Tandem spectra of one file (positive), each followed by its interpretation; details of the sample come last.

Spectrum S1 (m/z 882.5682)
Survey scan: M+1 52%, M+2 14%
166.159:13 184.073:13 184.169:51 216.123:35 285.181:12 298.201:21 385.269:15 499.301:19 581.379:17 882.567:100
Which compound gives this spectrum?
Small ions: 166.159 C11H20N+. No formula scored well. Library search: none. It comes off at 1.7 min. CE 30.

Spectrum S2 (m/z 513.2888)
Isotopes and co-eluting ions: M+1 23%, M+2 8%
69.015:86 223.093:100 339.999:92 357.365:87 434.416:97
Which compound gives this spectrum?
Best ion formula, uncertain: C26H42NO9+. What was isolated is the M+1 isotope of that ion. It comes off at 1.7 min. CE 30.

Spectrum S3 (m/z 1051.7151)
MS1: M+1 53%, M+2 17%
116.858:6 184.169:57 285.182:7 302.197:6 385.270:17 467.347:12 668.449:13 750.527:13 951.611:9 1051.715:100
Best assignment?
No formula scored well. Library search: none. It comes off at 1.7 min. CE 30.

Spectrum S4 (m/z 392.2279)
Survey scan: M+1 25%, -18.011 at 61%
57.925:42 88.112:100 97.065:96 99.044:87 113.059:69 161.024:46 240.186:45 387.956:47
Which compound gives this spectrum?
Best ion formula, uncertain: C18H34NO8+. This scan alone may not settle the call. It comes off at 1.7 min. CE 30.
Fragment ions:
- 161.024 C9H5O3+
- 113.059 C6H9O2+
- 99.044 C5H7O2+
- 97.065 C6H9O+
- 88.112 C5H14N+

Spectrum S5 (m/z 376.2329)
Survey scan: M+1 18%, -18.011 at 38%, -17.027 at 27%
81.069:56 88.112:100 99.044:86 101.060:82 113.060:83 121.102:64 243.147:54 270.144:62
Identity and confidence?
Best ion formula, uncertain: C18H34NO7+. This scan alone may not settle the call. It comes off at 1.7 min. CE 30.
Fragment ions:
- 121.102 C9H13+
- 113.060 C6H9O2+
- 101.060 C5H9O2+
- 99.044 C5H7O2+
- 88.112 C5H14N+
- 81.069 C6H9+

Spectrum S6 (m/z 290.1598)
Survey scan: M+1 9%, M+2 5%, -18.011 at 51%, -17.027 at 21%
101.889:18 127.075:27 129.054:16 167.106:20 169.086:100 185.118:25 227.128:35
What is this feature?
Likely formula C13H20O6 ([M+NH4]+, ion C13H24NO6+). It comes off at 1.7 min. CE 30.
Fragment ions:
- 227.128 C12H19O4+ (loss of CH5NO2)
- 169.086 C9H13O3+
- 167.106 C10H15O2+
- 129.054 C6H9O3+
- 127.075 C7H11O2+

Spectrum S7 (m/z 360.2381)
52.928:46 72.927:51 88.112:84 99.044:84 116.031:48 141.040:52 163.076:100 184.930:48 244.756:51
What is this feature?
Best ion formula, uncertain: C18H34NO6+. This scan alone may not settle the call. The spectrum may be mixed. It comes off at 1.7 min. CE 30.
Fragment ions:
- 163.076 C10H11O2+
- 141.040 C3H9O6+
- 99.044 C5H7O2+
- 88.112 C5H14N+
Possible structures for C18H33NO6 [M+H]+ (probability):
- OCC1NC(C(O)CCCCC2CCCC3(CCCO3)O2)C(O)C1O: 14%
- other: 86%

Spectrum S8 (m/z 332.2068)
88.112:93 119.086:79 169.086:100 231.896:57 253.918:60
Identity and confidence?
Best ion formula, uncertain: C16H30NO6+. This scan alone may not settle the call. The spectrum may be mixed. It comes off at 1.7 min. CE 30.
Fragment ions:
- 169.086 C9H13O3+
- 119.086 C9H11+
- 88.112 C5H14N+

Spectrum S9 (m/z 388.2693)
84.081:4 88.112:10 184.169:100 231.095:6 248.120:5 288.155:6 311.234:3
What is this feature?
Best ion formula, uncertain: C20H38NO6+. This scan alone may not settle the call. The spectrum may be mixed. It comes off at 1.7 min. CE 30.
Fragment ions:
- 184.169 C11H22NO+
- 88.112 C5H14N+

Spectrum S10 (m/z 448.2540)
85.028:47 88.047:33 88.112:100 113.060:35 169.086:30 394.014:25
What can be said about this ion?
Best ion formula, uncertain: C21H38NO9+. This ion alone may not settle the call. The spectrum may be mixed. It comes off at 1.7 min. CE 30.
Fragment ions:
- 169.086 C9H13O3+
- 113.060 C6H9O2+
- 88.112 C5H14N+
- 85.028 C4H5O2+

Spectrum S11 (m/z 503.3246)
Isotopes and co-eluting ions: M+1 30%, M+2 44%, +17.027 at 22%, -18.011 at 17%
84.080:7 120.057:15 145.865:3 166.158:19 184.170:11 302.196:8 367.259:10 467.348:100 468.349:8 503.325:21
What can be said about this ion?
Neutral losses: HCl to 467.348. Small ions: 166.158 C11H20N+, 84.080 C5H10N+. Tentative formulas, best first: C26H48ClN2O5+ (score 0.16, explains 67%). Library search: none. It comes off at 1.7 min. CE 30.

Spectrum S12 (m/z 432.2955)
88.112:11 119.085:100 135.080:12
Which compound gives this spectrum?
Tentative formulas, best first: C22H42NO7+ (score 0.85, explains 68%). Assuming C22H42NO7+: fragments: 135.080 C9H11O+, 119.085 C9H11+, 88.112 C5H14N+. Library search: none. The spectrum may be mixed. It comes off at 1.7 min. CE 30.

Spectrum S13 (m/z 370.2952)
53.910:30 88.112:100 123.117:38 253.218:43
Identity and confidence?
Best ion formula, uncertain: C21H40NO4+. The spectrum may be mixed. It comes off at 1.7 min. CE 30.
Fragment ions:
- 123.117 C9H15+
- 88.112 C5H14N+

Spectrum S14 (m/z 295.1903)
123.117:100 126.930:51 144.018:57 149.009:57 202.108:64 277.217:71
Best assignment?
Best ion formula, uncertain: C17H27O4+. This scan alone may not settle the call. The spectrum may be mixed. It comes off at 1.7 min. CE 30.

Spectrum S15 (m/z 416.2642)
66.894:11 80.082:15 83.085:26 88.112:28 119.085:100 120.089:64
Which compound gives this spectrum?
Small ions: 119.085 C9H11+, 88.112 C5H14N+, 83.085 C6H11+. No formula scored well. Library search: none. The spectrum may be mixed. It comes off at 1.7 min. CE 30.

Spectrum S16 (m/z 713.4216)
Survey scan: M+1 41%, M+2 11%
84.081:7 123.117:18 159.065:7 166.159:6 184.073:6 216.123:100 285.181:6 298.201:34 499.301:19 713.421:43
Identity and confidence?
Small ions: 166.159 C11H20N+, 159.065 C7H11O4+, 123.117 C9H15+, 84.081 C5H10N+. No formula scored well. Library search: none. It comes off at 1.7 min. CE 30.

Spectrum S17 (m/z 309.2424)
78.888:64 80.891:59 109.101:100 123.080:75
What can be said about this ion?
Best ion formula, uncertain: C19H33O3+. The spectrum may be mixed. It comes off at 1.7 min. CE 30.
Fragment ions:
- 123.080 C8H11O+
- 109.101 C8H13+
Possible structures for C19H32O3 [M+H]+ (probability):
- CCCCC(CC)CC1(CC)C=C(CC)C(=CC(=O)OC)O1: 18%
- other: 82%

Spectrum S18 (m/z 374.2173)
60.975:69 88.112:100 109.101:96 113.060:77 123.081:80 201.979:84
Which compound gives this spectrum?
Best ion formula, uncertain: C18H32NO7+. This scan alone may not settle the call. The spectrum may be mixed. It comes off at 1.7 min. CE 30.
Fragment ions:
- 123.081 C8H11O+
- 113.060 C6H9O2+
- 109.101 C8H13+
- 88.112 C5H14N+

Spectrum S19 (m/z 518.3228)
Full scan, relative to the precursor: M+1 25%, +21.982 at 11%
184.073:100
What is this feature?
Best ion formula, uncertain: C26H49NO7P+. It comes off at 1.7 min. CE 30.
Fragment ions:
- 184.073 C5H15NO4P+

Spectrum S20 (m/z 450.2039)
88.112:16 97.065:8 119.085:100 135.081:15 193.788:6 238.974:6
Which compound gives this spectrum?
Tentative formulas, best first: C23H33NO6P+ (score 0.55, explains 91%); C24H33ClNO5+ (score 0.15, explains 91%). Assuming C23H33NO6P+: fragment formulas: 135.081 C9H11O+, 119.085 C9H11+, 97.065 C6H9O+, 88.112 C5H14N+. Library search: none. The spectrum may be mixed. It comes off at 1.7 min. CE 30.

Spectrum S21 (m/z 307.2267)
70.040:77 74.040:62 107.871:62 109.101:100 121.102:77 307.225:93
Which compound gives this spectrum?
Composition C19H31O3+; not identified further. This scan alone may not settle the call. The spectrum may be mixed. It comes off at 1.7 min. CE 30.

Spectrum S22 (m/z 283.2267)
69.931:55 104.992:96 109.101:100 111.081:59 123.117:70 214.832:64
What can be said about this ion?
Best ion formula, uncertain: C17H31O3+. The spectrum may be mixed. It comes off at 1.7 min. CE 30.
Fragment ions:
- 123.117 C9H15+
- 111.081 C7H11O+
- 109.101 C8H13+
Possible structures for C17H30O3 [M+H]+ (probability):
- [(4E)-5,9-dimethyldeca-4,8-dienyl] 2-methylpropyl carbonate, CC(C)=CCCC(C)=CCCCOC(=O)OCC(C)C: 7%
- 2-[(2-cyclohexyl-6-ethenoxyhexan-2-yl)oxymethyl]oxirane, C=COCCCCC(C)(OCC1CO1)C1CCCCC1: 3%
- CC=CCCC(C)=CCCC(C)OC(=O)OCC(C)C: 3%
- other: 87%

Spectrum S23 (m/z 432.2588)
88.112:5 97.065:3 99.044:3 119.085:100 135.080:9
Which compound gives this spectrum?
Small ions: 135.080 C9H11O+, 119.085 C9H11+. No formula scored well. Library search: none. The spectrum may be mixed. It comes off at 1.7 min. CE 30.

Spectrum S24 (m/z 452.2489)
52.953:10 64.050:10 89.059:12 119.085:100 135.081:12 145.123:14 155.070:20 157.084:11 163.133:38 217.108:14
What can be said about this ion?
Small ions: 163.133 C8H19O3+, 155.070 C8H11O3+, 119.085 C9H11+, 89.059 C4H9O2+. No formula scored well. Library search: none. The spectrum may be mixed. It comes off at 1.8 min. CE 30.

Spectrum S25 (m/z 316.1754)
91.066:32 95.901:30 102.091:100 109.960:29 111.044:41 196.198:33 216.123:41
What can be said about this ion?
Composition C15H26NO6+; not identified further. This scan alone may not settle the call. The spectrum may be mixed. It comes off at 1.8 min. CE 30.
Fragment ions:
- 216.123 C10H18NO4+
- 111.044 C6H7O2+
- 102.091 C5H12NO+

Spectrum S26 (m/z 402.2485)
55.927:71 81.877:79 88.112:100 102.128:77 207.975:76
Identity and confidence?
Best ion formula, uncertain: C20H36NO7+. This scan alone may not settle the call. Some main peaks are unassigned, so the spectrum may be mixed. The spectrum may be mixed. It comes off at 1.8 min. CE 30.

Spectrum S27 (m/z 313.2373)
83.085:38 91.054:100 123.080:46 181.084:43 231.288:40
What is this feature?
Best ion formula, uncertain: C18H33O4+. The spectrum may be mixed. It comes off at 1.8 min. CE 30.
Fragment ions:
- 123.080 C8H11O+
- 91.054 C7H7+
- 83.085 C6H11+

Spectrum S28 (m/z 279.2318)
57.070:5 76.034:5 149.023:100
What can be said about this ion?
Composition C18H31O2+; not identified further. This scan alone may not settle the call. Some main peaks are unassigned, so the spectrum may be mixed. The spectrum may be mixed. It comes off at 1.8 min. CE 30.

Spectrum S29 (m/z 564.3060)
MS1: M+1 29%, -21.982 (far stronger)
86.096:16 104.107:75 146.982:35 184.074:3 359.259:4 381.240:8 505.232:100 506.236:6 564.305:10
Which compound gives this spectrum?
Probably LPC 20:5, C28H48NO7P, as [M+Na]+. It comes off at 1.8 min. CE 30.
Fragment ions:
- 564.305 C28H48NNaO7P+ precursor
- 505.232 C25H39NaO7P+ (loss of C3H9N)
- 146.982 C2H5NaO4P+
- 104.107 C5H14NO+
- 86.096 C5H12N+

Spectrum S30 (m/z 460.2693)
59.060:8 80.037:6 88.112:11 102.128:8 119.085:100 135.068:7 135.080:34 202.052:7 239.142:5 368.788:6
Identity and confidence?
Best ion formula, uncertain: C26H38NO6+. This scan alone may not settle the call. The spectrum may be mixed. It comes off at 1.8 min. CE 30.
Fragment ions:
- 239.142 C17H19O+
- 135.080 C9H11O+
- 119.085 C9H11+
- 102.128 C6H16N+
- 88.112 C5H14N+

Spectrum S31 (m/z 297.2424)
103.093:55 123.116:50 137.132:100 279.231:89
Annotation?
Likely formula C18H32O3 ([M+H]+, ion C18H33O3+). The spectrum may be mixed. It comes off at 1.8 min. CE 30.
Fragment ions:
- 279.231 C18H31O2+ (loss of H2O)
- 137.132 C10H17+
- 123.116 C9H15+

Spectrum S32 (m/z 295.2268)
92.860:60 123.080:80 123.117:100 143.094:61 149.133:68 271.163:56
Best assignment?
Best ion formula, uncertain: C18H31O3+. The spectrum may be mixed. It comes off at 1.8 min. CE 30.
Fragment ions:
- 149.133 C11H17+
- 123.117 C9H15+
- 123.080 C8H11O+

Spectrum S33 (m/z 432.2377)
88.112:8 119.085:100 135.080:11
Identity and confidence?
Best ion formula, uncertain: C24H34NO6+. The spectrum may be mixed. It comes off at 1.8 min. CE 30.
Fragment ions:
- 135.080 C9H11O+
- 119.085 C9H11+
- 88.112 C5H14N+

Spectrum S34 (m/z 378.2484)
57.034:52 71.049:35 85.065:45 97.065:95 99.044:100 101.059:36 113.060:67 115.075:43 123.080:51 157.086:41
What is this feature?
Likely formula C18H32O7 ([M+NH4]+, ion C18H36NO7+). The spectrum may be mixed. It comes off at 1.8 min. CE 30.
Fragment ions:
- 157.086 C8H13O3+
- 123.080 C8H11O+
- 115.075 C6H11O2+
- 113.060 C6H9O2+
- 101.059 C5H9O2+
- 99.044 C5H7O2+
- 97.065 C6H9O+
- 85.065 C5H9O+
- 71.049 C4H7O+
- 57.034 C3H5O+

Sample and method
Instrument: Thermo Orbitrap ID-X Tribrid
Method: positive mode lipidomics, C18
Run type: pooled QC
Run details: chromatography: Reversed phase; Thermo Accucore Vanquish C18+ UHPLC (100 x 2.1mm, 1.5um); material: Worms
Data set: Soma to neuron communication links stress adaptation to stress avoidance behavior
